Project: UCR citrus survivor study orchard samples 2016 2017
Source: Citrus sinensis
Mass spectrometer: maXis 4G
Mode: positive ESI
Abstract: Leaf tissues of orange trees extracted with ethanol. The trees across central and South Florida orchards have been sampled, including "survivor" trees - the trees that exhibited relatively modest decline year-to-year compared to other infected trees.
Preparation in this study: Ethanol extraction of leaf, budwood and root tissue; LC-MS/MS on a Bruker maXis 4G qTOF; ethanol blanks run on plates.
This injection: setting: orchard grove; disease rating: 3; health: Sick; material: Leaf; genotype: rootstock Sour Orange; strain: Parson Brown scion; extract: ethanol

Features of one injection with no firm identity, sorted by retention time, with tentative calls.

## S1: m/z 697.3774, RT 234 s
strong (>30%): 535.322 [C30H47O8+] 517.314 [C30H45O7+] 499.297 481.290
medium (5-30%): 697.375 [precursor] 694.222 679.369 536.331 [C30H48O8+•] 519.319 518.314 500.315 497.304 [C27H45O8+] 497.281 482.295 463.282 460.732 460.230 459.710 417.270 229.083 [C14H13O3+] 227.145 223.148 221.077 207.060 177.049 167.071 163.108 163.072 159.116 [C12H15+] 149.096 137.097 135.115 [C10H15+] 133.100 [C10H13+] 121.100 [C9H13+] 107.081 95.083
Interpretation: Likely formula C36H56O13 ([M+H]+, ion C36H57O13+). This scan alone may not settle the call.

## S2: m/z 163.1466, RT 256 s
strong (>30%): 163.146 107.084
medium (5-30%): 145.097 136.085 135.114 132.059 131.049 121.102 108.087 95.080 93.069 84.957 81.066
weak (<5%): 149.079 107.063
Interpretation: The ion is C12H19+.

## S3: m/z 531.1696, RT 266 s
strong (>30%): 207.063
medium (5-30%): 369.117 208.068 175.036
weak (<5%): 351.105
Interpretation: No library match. Tentative formulas, best first: C27H28N2NaO8+ 0.11. Neutral losses: C6H10O5 to 369.117.

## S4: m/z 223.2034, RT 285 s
strong (>30%): 205.193 [C15H25+] 149.131 [C11H17+] 123.115 [C9H15+]
medium (5-30%): 223.204 [precursor] 206.198 135.113 109.100 [C8H13+] 93.069 [C7H9+]
weak (<5%): 163.150 121.100 [C9H13+]
Interpretation: Likely formula C15H26O ([M+H]+, ion C15H27O+).
Possible structures for C15H26O [M+H]+ (probability): gamma-Eudesmol, CC1=C2CC(C(C)(C)O)CCC2(C)CCC1 0.12; Eremoligenol, CC1CCC=C2CCC(C(C)(C)O)CC21C 0.04; CC1(C)CCCC2=C1CC(C(C)(C)O)CC2 0.04; not listed 0.80

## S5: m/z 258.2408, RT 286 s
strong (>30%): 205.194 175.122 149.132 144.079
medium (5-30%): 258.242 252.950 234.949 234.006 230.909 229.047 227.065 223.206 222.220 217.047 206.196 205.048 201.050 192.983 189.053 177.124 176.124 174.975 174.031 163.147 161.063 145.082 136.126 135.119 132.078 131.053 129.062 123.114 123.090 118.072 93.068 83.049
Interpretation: The ion is C15H32NO2+. Much of the strong signal is not assigned to this ion.

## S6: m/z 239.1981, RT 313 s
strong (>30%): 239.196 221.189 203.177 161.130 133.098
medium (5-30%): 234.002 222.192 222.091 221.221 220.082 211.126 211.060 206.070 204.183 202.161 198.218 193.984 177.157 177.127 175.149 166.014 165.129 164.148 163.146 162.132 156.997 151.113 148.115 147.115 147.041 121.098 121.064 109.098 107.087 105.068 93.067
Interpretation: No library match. Tentative formulas, best first: C15H27O2+ 0.89. If C15H27O2+: assigned ions: 221.189 C15H25O+, 203.177 C15H23+, 177.127 C12H17O+, 163.146 C12H19+, 161.130 C12H17+, 121.064 C8H9O+, 105.068 C8H9+. Neutral losses: 2 H2O to 203.177.

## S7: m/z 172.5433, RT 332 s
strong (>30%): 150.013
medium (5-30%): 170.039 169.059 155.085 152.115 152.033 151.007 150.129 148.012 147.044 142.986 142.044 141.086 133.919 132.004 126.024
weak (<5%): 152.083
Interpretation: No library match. No formula scored well.

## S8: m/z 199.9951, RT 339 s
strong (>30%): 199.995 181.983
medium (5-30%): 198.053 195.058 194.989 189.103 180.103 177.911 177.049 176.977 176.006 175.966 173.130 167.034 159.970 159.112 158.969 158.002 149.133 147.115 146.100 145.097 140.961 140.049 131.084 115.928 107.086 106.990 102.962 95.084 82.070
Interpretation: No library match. No formula scored well. Neutral losses: H2O to 181.983.

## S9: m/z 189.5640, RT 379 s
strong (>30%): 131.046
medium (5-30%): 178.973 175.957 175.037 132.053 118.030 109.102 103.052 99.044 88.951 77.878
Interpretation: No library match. No formula scored well.

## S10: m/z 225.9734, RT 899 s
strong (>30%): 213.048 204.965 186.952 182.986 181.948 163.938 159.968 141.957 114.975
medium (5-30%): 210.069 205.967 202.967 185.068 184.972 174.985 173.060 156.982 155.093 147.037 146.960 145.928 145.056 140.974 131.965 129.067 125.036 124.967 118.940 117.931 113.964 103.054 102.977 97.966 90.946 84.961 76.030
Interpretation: Reads as inorganic or metal-containing ion.

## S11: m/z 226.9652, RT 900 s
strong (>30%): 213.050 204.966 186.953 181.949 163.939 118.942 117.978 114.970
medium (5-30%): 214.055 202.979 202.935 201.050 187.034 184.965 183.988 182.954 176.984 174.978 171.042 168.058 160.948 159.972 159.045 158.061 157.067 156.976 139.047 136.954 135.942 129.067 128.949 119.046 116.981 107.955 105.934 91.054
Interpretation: Reads as inorganic or metal-containing ion.
